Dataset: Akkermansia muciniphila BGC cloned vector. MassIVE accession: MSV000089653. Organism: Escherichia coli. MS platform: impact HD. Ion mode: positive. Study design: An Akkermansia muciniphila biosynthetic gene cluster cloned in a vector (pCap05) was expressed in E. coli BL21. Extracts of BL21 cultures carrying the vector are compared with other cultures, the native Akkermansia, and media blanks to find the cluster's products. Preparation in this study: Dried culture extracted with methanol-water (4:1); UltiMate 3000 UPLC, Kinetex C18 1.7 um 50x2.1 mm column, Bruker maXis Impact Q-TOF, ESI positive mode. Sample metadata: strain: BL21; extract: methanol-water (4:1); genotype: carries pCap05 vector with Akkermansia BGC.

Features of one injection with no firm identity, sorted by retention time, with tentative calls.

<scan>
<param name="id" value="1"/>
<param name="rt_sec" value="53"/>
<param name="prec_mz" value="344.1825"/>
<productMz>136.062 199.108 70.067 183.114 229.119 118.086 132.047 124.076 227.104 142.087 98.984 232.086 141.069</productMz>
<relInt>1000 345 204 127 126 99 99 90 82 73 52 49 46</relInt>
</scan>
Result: The ion is C15H26N3O6+. A better scan would help confirm this.

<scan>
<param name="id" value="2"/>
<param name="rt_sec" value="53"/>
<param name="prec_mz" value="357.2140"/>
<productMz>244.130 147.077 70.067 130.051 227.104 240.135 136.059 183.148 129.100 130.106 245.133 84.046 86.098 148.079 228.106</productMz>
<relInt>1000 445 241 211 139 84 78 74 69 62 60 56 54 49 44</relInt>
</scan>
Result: [M+H]+ of C16H28N4O5; a weak lead is Ile-Pro-Gln, CCC(C)C(N)C(=O)N1CCCC1C(=O)NC(CCC(N)=O)C(=O)O or something close to it.
Possible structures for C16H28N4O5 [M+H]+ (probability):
Ile-Pro-Gln, CCC(C)C(N)C(=O)N1CCCC1C(=O)NC(CCC(N)=O)C(=O)O 0.38
Leu-Pro-Gln, CC(C)CC(N)C(=O)N1CCCC1C(=O)NC(CCC(N)=O)C(=O)O 0.20
not listed 0.42
Peak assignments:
m/z 84.046 C4H6NO+
m/z 86.098 C5H12N+
m/z 130.051 C5H8NO3+
m/z 147.077 C5H11N2O3+
m/z 227.104 C10H15N2O4+
m/z 240.135 C11H18N3O3+
m/z 244.130 C10H18N3O4+

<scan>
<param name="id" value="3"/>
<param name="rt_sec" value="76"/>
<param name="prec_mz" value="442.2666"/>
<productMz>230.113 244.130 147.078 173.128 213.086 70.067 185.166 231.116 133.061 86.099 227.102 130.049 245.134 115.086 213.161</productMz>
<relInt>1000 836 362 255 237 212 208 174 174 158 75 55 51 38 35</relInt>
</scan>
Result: C20H36N5O6+; most likely C20H35N5O6 as [M+H]+. No structure assigned.
Possible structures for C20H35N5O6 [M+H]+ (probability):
CCC(C)C(N)C(=O)NC(C(=O)N1CCCC1C(=O)NC(CC(N)=O)C(=O)O)C(C)C (in silico) 0.08
CC(C)CC(N)C(=O)NC(C(=O)N1CCCC1C(=O)NC(CC(N)=O)C(=O)O)C(C)C (in silico) 0.04
not listed 0.88
Peak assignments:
m/z 133.061 C4H9N2O3+
m/z 147.078 C5H11N2O3+
m/z 185.166 C10H21N2O+
m/z 213.086 C7H11N5O3+•
m/z 244.130 C10H18N3O4+

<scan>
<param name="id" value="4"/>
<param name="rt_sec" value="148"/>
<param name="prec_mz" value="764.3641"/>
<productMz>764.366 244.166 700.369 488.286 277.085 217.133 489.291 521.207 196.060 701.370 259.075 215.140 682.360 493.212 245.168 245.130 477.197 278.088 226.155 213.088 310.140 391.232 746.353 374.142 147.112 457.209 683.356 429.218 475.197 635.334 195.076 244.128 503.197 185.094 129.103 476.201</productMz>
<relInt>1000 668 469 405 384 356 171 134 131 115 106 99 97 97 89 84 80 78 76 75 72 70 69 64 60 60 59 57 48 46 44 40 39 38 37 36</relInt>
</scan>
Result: C35H54N7O10S+; most likely C35H53N7O10S as [M+H]+. No structure assigned. Class: Polypeptides.
Possible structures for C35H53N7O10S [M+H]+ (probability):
CS(=O)CCC(NC(=O)C(N)CCC(=O)O)C(=O)N1CCCC1C(=O)NC(Cc1ccccc1)C(=O)N1CCCC1C(=O)NC(CCCCN)C(=O)O (in silico) 0.23
not listed 0.77
Peak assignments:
m/z 129.103 C6H13N2O+
m/z 185.094 C8H13N2O3+
m/z 196.060 C7H8N4O3+•
m/z 213.088 C9H13N2O4+
m/z 215.140 C10H19N2O3+
m/z 226.155 C9H18N6O+•
m/z 244.166 C11H22N3O3+
m/z 245.130 C14H17N2O2+
m/z 476.201 C18H30N5O10+
m/z 700.369 C34H50N7O9+
m/z 764.366 C35H54N7O10S+ precursor

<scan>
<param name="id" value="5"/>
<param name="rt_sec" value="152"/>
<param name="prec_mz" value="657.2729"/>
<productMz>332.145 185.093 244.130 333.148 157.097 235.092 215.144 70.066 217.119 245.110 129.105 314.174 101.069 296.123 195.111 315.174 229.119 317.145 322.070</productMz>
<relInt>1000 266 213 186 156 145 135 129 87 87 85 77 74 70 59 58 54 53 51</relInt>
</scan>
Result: The ion is C27H41N6O13+. A better scan would help confirm this.
Peak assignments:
m/z 70.066 C4H8N+
m/z 185.093 C8H13N2O3+
m/z 215.144 C15H19O+
m/z 217.119 C9H17N2O4+
m/z 229.119 C10H17N2O4+
m/z 244.130 C10H18N3O4+
m/z 245.110 C5H17N4O7+
m/z 317.145 C11H25O10+

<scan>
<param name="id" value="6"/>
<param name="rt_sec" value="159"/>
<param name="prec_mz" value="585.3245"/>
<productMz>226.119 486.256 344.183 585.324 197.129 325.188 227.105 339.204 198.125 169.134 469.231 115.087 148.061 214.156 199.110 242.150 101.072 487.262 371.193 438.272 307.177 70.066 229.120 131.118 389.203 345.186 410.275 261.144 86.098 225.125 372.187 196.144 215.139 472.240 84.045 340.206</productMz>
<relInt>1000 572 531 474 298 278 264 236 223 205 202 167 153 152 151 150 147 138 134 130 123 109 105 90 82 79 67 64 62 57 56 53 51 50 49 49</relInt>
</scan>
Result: [M+H]+ of C26H44N6O9; a weak lead is CC(C)CC(NC(=O)C(CCC(N)=O)NC(=O)C1CCCN1C(=O)C(N)C(C)C)C(=O)NC(CCC(=O)O)C(=O)O or something close to it. Class: Polypeptides.
Possible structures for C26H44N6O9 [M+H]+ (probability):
CC(C)CC(NC(=O)C(CCC(N)=O)NC(=O)C1CCCN1C(=O)C(N)C(C)C)C(=O)NC(CCC(=O)O)C(=O)O 0.13
not listed 0.87
Peak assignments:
m/z 70.066 C4H8N+
m/z 84.045 C4H6NO+
m/z 101.072 C4H9N2O+
m/z 115.087 C5H11N2O+
m/z 131.118 C6H15N2O+
m/z 148.061 C5H10NO4+
m/z 169.134 C9H17N2O+
m/z 197.129 C10H17N2O2+
m/z 198.125 C9H16N3O2+
m/z 199.110 C9H15N2O3+
m/z 214.156 C10H20N3O2+
m/z 215.139 C10H19N2O3+
m/z 225.125 C11H17N2O3+
m/z 226.119 C10H16N3O3+
m/z 344.183 C15H26N3O6+
m/z 371.193 C16H27N4O6+
m/z 389.203 C11H29N6O9+
m/z 469.231 C21H33N4O8+
m/z 472.240 C20H34N5O8+
m/z 486.256 C21H36N5O8+
m/z 585.324 C26H45N6O9+ precursor

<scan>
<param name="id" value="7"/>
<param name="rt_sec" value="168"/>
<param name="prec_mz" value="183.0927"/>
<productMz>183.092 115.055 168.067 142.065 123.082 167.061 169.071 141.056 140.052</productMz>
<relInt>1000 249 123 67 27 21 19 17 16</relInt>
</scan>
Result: Fragments with one fitting formula: 142.065 C10H8N+, 115.055 C9H7+. No formula scored well. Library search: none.

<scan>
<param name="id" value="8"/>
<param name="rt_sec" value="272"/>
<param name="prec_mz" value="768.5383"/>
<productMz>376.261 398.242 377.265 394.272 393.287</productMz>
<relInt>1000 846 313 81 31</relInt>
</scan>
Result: [2M+NH4]+ of C21H33N3O3; best candidate, uncertain: CC(C)(C)C(=O)Nc1cc(NC(=O)C(C)(C)C)cc(NC(=O)C(C)(C)C)c1. This ion alone may not settle the call.
Peak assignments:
m/z 376.261 C21H34N3O3+
m/z 398.242 C18H32N5O5+
